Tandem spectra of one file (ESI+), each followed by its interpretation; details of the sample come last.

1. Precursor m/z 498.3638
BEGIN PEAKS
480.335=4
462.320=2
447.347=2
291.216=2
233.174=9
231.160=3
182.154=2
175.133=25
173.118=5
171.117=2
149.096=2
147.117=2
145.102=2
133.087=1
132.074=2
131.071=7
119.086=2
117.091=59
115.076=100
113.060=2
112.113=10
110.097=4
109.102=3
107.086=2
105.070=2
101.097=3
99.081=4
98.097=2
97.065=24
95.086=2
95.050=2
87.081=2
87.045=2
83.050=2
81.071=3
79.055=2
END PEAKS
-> Ion C24H52NO9+, likely [M+NH4]+ of C24H48O9; structure open. Confidence 0.90. RT = 486 s.
Peak formulas, by exact mass: 97.065 C6H9O+; 115.076 C6H11O2+; 117.091 C6H13O2+; 131.071 C6H11O3+; 173.118 C9H17O3+; 175.133 C9H19O3+

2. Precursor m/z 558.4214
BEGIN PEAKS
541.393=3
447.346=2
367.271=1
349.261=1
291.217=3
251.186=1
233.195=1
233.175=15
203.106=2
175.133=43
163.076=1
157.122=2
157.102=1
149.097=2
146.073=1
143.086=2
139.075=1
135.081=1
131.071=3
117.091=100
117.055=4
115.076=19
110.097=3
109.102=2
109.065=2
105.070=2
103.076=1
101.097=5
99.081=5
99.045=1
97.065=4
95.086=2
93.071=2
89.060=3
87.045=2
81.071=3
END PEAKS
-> [M+NH4]+ of C27H56O10; best candidate, uncertain: PPG (9), CC(O)COC(C)COC(C)COC(C)COC(C)COC(C)COC(C)COC(C)COC(C)CO. Class: Organooxygen compounds. Confidence 0.66. RT = 500 s.
Structure candidates for C27H56O10 [M+NH4]+, most likely first: PPG (9), CC(O)COC(C)COC(C)COC(C)COC(C)COC(C)COC(C)COC(C)COC(C)CO, p=0.66; something else, p=0.34
Peak formulas, by exact mass: 97.065 C6H9O+; 99.081 C6H11O+; 101.097 C6H13O+; 115.076 C6H11O2+; 117.091 C6H13O2+; 175.133 C9H19O3+; 233.175 C12H25O4+

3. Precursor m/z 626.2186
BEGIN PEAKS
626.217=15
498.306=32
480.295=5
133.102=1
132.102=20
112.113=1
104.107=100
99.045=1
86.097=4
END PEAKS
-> Fragments with one fitting formula: 132.102 C6H14NO2+, 104.107 C5H14NO+. RT = 485 s

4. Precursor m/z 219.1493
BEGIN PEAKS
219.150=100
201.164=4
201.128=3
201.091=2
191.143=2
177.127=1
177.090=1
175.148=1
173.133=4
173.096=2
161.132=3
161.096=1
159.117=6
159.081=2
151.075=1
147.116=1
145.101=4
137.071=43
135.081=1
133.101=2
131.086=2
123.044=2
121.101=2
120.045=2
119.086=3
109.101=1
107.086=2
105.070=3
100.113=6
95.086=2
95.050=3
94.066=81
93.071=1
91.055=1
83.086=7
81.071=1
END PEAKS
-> [M+H]+ of C13H18N2O, probably 1-cyclohexyl-3-phenylurea, O=C(Nc1ccccc1)NC1CCCCC1. Class: Benzene and substituted derivatives. Confidence 0.77. RT = 499 s.
Structure candidates for C13H18N2O [M+H]+, most likely first: 1-cyclohexyl-3-phenylurea, O=C(Nc1ccccc1)NC1CCCCC1, p=0.77; something else, p=0.23
Peak formulas, by exact mass: 83.086 C6H11+; 94.066 C6H8N+; 100.113 C6H14N+; 137.071 C7H9N2O+ (C6H10 lost); 145.101 C11H13+ (C2H6N2O lost); 159.117 C12H15+ (CH4N2O lost); 161.132 C12H17+ (CH2N2O lost); 219.150 precursor

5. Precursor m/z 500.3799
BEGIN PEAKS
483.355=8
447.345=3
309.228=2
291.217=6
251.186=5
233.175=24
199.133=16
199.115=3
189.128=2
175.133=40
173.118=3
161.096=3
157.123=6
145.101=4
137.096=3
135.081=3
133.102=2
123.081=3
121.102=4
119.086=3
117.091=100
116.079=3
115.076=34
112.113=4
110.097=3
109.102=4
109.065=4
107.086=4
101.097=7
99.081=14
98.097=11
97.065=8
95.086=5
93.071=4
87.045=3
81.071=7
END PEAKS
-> [M+NH4]+ of C24H50O9, probably PPG (8), CC(O)COC(C)COC(C)COC(C)COC(C)COC(C)COC(C)COC(C)CO. Class: Organooxygen compounds. Confidence 0.73. RT = 486 s.
Structure candidates for C24H50O9 [M+NH4]+, most likely first: PPG (8), CC(O)COC(C)COC(C)COC(C)COC(C)COC(C)COC(C)COC(C)CO, p=0.73; OCCCOCCCOCCCOCCCOCCCOCCCOCCCOCCCO, p=0.05; CC(O)COC(C)COC(C)COC(C)COCC(C)OCC(C)OCC(C)OCC(C)O, p=0.04; something else, p=0.18
Peak formulas, by exact mass: 81.071 C6H9+; 93.071 C7H9+; 95.086 C7H11+; 97.065 C6H9O+; 99.081 C6H11O+; 101.097 C6H13O+; 107.086 C8H11+; 109.065 C7H9O+; 109.102 C8H13+; 115.076 C6H11O2+; 117.091 C6H13O2+; 157.123 C9H17O2+; 175.133 C9H19O3+; 199.133 C11H19O3+; 233.175 C12H25O4+; 251.186 C12H27O5+; 483.355 C24H51O9+ (NH3 lost)

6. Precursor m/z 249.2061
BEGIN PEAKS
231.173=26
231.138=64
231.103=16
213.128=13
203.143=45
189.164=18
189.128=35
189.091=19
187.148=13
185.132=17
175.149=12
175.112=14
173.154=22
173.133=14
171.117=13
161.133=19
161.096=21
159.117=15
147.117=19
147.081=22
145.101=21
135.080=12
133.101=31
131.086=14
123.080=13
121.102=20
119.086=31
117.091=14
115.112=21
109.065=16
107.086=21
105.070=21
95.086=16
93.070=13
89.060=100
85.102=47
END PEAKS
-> Ion C13H29O4+, likely [M+H]+ of C13H28O4; structure open. RT = 501 s

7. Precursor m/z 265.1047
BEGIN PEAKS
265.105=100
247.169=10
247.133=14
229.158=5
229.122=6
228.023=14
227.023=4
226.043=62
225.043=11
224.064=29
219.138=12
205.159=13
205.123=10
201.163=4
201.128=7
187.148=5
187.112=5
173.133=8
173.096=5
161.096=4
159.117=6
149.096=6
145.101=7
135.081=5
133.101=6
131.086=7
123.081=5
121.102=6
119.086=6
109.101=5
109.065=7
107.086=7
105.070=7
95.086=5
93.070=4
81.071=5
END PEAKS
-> Tentative composition C12H18NaO5+. This spectrum alone may not be enough to confirm it. RT = 494 s

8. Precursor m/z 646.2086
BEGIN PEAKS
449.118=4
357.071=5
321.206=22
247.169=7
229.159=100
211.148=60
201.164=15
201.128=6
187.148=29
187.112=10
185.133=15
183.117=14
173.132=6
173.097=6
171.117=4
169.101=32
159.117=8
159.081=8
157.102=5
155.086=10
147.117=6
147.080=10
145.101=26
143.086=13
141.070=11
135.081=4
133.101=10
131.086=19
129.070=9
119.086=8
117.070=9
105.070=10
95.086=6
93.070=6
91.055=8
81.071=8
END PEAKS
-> Fragments with one fitting formula: 169.101 C13H13+, 159.117 C12H15+, 155.086 C12H11+, 147.117 C11H15+, 145.101 C11H13+, 143.086 C11H11+, 141.070 C11H9+, 133.101 C10H13+, 131.086 C10H11+, 129.070 C10H9+, 119.086 C9H11+, 117.070 C9H9+, 105.070 C8H9+, 95.086 C7H11+, 93.070 C7H9+, 91.055 C7H7+, 81.071 C6H9+. Tentative formulas, best first: C38H32NO9+ (100% of fragment height). RT = 492 s

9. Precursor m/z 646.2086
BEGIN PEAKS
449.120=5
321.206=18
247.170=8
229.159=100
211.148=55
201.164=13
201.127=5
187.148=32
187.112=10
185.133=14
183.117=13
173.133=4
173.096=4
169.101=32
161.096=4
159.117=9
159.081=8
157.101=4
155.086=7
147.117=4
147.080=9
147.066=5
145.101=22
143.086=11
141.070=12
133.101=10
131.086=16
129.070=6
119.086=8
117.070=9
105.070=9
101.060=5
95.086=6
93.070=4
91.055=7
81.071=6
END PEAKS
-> Fragments with one fitting formula: 169.101 C13H13+, 159.117 C12H15+, 155.086 C12H11+, 145.101 C11H13+, 143.086 C11H11+, 141.070 C11H9+, 133.101 C10H13+, 131.086 C10H11+, 129.070 C10H9+, 119.086 C9H11+, 117.070 C9H9+, 105.070 C8H9+, 101.060 C5H9O2+, 95.086 C7H11+, 91.055 C7H7+, 81.071 C6H9+. Tentative formulas, best first: C26H36N3O16+ (100% of fragment height). RT = 486 s

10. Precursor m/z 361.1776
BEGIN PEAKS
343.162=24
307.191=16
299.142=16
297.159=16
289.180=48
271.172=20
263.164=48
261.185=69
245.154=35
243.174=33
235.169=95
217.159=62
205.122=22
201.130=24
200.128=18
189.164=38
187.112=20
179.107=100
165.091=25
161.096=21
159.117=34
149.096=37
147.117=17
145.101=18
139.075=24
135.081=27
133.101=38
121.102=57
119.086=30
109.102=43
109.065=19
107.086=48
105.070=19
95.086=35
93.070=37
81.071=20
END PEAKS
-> Tentative formulas, best first: C17H30O6P+ (91% of fragment height); C22H26NaO3+ (95% of fragment height). The first would be C17H29O6P as [M+H]+. If C17H30O6P+: fragments: 299.142 C15H24O4P+, 263.164 C16H23O3+, 261.185 C17H25O2+, 245.154 C16H21O2+, 235.169 C15H23O2+, 217.159 C15H21O+, 205.122 C13H17O2+, 189.164 C14H21+, 187.112 C13H15O+, 179.107 C11H15O2+, 165.091 C10H13O2+, 161.096 C11H13O+, 159.117 C12H15+, 149.096 C10H13O+, 147.117 C11H15+, 145.101 C11H13+, 139.075 C8H11O2+, 135.081 C9H11O+, 133.101 C10H13+, 121.102 C9H13+, 119.086 C9H11+, 109.102 C8H13+, 109.065 C7H9O+, 107.086 C8H11+, 105.070 C8H9+, 95.086 C7H11+, 93.070 C7H9+, 81.071 C6H9+. RT = 509 s

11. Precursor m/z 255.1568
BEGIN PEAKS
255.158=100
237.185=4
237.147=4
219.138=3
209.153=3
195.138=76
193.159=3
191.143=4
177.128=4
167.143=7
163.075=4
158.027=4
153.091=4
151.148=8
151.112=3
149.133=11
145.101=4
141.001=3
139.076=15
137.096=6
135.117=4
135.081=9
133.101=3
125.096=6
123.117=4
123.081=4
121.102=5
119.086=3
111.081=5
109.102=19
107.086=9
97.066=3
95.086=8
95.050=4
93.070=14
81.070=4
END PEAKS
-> Ion C12H24NaO4+, likely [M+Na]+ of C12H24O4; structure open. Confidence 0.75. RT = 509 s.
Peak formulas, by exact mass: 81.070 C6H9+; 93.070 C7H9+; 95.050 C6H7O+; 95.086 C7H11+; 107.086 C8H11+; 109.102 C8H13+; 111.081 C7H11O+; 119.086 C9H11+; 121.102 C9H13+; 123.081 C8H11O+; 123.117 C9H15+; 125.096 C8H13O+; 133.101 C10H13+; 135.081 C9H11O+; 135.117 C10H15+; 137.096 C9H13O+; 139.076 C8H11O2+; 145.101 C11H13+; 149.133 C11H17+; 151.112 C10H15O+; 151.148 C11H19+; 153.091 C9H13O2+; 167.143 C11H19O+ (CH5NaO3 lost); 177.128 C12H17O+ (H7NaO3 lost); 195.138 C12H19O2+ (H5NaO2 lost); 237.147 C12H22NaO3+ (H2O lost); 255.158 precursor

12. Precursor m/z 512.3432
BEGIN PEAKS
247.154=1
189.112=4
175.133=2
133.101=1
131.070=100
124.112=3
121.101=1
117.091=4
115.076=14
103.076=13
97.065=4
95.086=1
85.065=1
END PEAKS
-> Tentative composition C24H50NO10+. Confidence 0.59. RT = 489 s.
Peak formulas, by exact mass: 97.065 C6H9O+; 103.076 C5H11O2+; 115.076 C6H11O2+; 117.091 C6H13O2+; 131.070 C6H11O3+

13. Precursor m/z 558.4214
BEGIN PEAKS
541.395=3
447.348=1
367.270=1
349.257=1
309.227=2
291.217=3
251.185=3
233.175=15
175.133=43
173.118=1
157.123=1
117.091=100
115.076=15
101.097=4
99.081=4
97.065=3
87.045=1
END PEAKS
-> [M+NH4]+ of C27H56O10; best candidate, uncertain: PPG (9), CC(O)COC(C)COC(C)COC(C)COC(C)COC(C)COC(C)COC(C)COC(C)CO. Class: Organooxygen compounds. Confidence 0.67. RT = 506 s.
Structure candidates for C27H56O10 [M+NH4]+, most likely first: PPG (9), CC(O)COC(C)COC(C)COC(C)COC(C)COC(C)COC(C)COC(C)COC(C)CO, p=0.67; something else, p=0.33
Peak formulas, by exact mass: 101.097 C6H13O+; 115.076 C6H11O2+; 117.091 C6H13O2+; 175.133 C9H19O3+; 233.175 C12H25O4+

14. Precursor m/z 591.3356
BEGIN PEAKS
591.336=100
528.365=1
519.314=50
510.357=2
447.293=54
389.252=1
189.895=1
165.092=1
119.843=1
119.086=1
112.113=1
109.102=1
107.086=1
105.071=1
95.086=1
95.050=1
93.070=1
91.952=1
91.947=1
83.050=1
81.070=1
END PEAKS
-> Tentative composition C27H52NaO12+. Confidence 0.68. RT = 505 s.
Peak formulas, by exact mass: 447.293 C21H44NaO8+; 519.314 C24H48NaO10+ (C3H4O2 lost); 591.336 precursor

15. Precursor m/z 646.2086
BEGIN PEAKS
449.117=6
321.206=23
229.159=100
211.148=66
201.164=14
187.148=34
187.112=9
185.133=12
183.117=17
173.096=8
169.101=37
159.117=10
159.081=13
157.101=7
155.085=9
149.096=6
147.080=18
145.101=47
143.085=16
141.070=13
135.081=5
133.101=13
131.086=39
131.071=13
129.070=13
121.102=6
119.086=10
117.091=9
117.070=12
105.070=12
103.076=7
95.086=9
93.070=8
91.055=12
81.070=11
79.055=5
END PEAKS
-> Fragments with one fitting formula: 169.101 C13H13+, 157.101 C12H13+, 155.085 C12H11+, 149.096 C10H13O+, 145.101 C11H13+, 143.085 C11H11+, 141.070 C11H9+, 135.081 C9H11O+, 133.101 C10H13+, 131.086 C10H11+, 131.071 C6H11O3+, 129.070 C10H9+, 121.102 C9H13+, 119.086 C9H11+, 117.091 C6H13O2+, 117.070 C9H9+, 105.070 C8H9+, 103.076 C5H11O2+, 95.086 C7H11+, 93.070 C7H9+, 91.055 C7H7+, 81.070 C6H9+, 79.055 C6H7+. Tentative formulas, best first: C38H32NO9+ (100% of fragment height). RT = 505 s

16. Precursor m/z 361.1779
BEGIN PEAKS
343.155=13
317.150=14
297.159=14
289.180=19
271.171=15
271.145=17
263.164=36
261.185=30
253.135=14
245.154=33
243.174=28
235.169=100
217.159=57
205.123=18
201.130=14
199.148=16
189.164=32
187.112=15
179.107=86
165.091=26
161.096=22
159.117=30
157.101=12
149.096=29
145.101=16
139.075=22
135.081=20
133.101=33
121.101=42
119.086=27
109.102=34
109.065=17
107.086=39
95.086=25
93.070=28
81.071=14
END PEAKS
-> Fragments with one fitting formula: 159.117 C12H15+, 149.096 C10H13O+, 145.101 C11H13+, 135.081 C9H11O+, 133.101 C10H13+, 121.101 C9H13+, 119.086 C9H11+, 109.102 C8H13+, 109.065 C7H9O+, 107.086 C8H11+, 95.086 C7H11+, 93.070 C7H9+, 81.071 C6H9+. RT = 503 s

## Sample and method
Source given for the study: environmental samples
Mass spectrometer: Q Exactive
Preparation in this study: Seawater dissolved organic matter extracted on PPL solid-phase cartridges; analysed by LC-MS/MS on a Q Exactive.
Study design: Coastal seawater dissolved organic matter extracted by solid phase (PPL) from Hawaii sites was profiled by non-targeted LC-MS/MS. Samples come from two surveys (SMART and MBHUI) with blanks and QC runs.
Run details: setting: coastal survey (SMART); extract: PPL solid phase extraction; material: seawater dissolved organic matter (PPL extract)
Study: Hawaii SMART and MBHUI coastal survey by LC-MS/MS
Keywords: DOM, Hawaii, Non-targeted LC-MS/MS
MassIVE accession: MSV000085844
